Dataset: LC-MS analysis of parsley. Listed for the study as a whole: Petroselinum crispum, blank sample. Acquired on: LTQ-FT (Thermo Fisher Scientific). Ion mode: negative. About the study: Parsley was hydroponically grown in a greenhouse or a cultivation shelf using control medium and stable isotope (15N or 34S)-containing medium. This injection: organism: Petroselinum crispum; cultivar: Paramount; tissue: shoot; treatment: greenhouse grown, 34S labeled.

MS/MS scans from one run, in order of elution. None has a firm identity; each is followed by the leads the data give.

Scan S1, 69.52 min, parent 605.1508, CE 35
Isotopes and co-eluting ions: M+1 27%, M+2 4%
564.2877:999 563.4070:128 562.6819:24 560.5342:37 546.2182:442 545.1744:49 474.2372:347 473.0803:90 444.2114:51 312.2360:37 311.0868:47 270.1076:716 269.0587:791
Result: The ion is C28H29O15-. A better scan would help confirm this. Much of the strong signal is not assigned to this ion.

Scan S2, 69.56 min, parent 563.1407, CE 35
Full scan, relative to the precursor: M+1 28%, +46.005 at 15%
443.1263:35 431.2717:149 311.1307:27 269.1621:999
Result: The ion is C26H27O14-. A better scan would help confirm this.

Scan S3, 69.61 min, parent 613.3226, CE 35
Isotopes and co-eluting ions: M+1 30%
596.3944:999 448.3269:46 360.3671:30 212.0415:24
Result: The ion is C31H49O12-. A better scan would help confirm this. Much of the strong signal is not assigned to this ion.

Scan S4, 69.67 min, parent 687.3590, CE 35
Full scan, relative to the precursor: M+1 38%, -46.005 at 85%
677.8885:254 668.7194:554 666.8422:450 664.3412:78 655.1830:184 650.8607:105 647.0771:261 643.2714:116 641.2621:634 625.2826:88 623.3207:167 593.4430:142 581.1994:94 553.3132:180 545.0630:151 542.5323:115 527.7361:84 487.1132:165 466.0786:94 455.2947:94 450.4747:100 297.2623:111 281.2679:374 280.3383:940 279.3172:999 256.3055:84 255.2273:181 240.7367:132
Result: Ion formula probably C34H55O14-. Much of the strong signal is not assigned to this ion.

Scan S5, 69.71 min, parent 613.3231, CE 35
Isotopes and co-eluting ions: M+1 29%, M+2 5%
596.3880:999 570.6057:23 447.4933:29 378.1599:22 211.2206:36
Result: The ion is C31H49O12-. A better scan would help confirm this. Much of the strong signal is not assigned to this ion.

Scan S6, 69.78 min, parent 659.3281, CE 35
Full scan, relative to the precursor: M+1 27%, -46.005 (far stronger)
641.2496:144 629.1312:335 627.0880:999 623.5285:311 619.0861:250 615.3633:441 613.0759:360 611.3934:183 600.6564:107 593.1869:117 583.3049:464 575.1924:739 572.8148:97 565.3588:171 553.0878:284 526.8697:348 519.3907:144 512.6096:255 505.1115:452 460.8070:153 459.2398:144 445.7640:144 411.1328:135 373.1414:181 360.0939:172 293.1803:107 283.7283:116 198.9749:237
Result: Ion formula probably C32H51O14-. Another ion of the same compound would help confirm this. Much of the strong signal is not assigned to this ion.

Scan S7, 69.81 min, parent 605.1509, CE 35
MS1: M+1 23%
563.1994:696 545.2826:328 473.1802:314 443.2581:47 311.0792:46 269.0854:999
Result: Ion formula probably C28H29O15-. A better scan would help confirm this.

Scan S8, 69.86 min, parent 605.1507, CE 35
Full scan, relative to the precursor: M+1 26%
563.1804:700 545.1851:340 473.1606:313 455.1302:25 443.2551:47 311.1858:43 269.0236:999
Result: Ion formula probably C28H29O15-. A better scan would help confirm this. Much of the strong signal is not assigned to this ion.

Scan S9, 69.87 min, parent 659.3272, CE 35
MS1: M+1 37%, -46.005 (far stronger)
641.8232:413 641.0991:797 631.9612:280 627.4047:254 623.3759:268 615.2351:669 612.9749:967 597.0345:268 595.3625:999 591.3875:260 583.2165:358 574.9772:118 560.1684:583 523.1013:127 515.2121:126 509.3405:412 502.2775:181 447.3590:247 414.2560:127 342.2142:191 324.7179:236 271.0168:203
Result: The ion is C32H51O14-. Another ion of the same compound would help confirm this. Much of the strong signal is not assigned to this ion.

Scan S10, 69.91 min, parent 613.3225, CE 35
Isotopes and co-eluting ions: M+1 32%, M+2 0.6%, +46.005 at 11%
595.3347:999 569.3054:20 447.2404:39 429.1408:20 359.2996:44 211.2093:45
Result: The ion is C31H49O12-. A better scan would help confirm this. Much of the strong signal is not assigned to this ion.

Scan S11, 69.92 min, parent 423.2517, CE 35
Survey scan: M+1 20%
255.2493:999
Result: Ion formula probably C20H40O7P-. A better scan would help confirm this. Much of the strong signal is not assigned to this ion.

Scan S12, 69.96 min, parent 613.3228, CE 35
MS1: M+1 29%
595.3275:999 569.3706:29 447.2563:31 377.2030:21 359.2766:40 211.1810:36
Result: The ion is C31H49O12-. A better scan would help confirm this. Much of the strong signal is not assigned to this ion.

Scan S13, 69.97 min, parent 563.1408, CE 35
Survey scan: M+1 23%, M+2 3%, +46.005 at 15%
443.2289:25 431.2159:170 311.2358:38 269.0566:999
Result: The ion is C26H27O14-. A better scan would help confirm this. Much of the strong signal is not assigned to this ion.

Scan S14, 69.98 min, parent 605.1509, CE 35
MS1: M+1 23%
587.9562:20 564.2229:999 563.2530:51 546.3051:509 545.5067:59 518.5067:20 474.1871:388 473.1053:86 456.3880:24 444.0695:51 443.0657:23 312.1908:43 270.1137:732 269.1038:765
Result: The ion is C28H29O15-. A better scan would help confirm this. Much of the strong signal is not assigned to this ion.

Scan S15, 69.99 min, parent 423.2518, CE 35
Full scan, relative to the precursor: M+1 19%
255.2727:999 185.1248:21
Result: Ion formula probably C20H40O7P-. A better scan would help confirm this. Much of the strong signal is not assigned to this ion.

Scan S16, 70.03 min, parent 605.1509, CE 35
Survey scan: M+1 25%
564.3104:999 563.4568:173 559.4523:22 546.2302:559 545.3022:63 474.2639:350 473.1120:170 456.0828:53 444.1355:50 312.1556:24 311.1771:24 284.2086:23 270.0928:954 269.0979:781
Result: The ion is C28H29O15-. A better scan would help confirm this. Much of the strong signal is not assigned to this ion.

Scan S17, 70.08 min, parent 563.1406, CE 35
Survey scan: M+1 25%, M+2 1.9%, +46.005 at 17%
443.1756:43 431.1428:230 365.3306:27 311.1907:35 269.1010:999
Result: The ion is C26H27O14-. A better scan would help confirm this.

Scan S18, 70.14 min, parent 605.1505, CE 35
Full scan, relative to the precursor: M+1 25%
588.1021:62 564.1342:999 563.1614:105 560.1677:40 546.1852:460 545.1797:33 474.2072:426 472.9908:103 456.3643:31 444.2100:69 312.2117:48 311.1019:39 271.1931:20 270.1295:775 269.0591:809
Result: The ion is C28H29O15-. A better scan would help confirm this. Much of the strong signal is not assigned to this ion.

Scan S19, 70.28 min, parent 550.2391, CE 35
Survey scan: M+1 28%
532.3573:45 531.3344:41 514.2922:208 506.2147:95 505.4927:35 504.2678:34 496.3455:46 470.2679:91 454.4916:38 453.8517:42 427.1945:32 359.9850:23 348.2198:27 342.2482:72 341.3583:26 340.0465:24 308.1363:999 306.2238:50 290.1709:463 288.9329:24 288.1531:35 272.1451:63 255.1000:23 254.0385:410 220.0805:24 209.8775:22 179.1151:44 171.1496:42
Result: No confident match or formula.
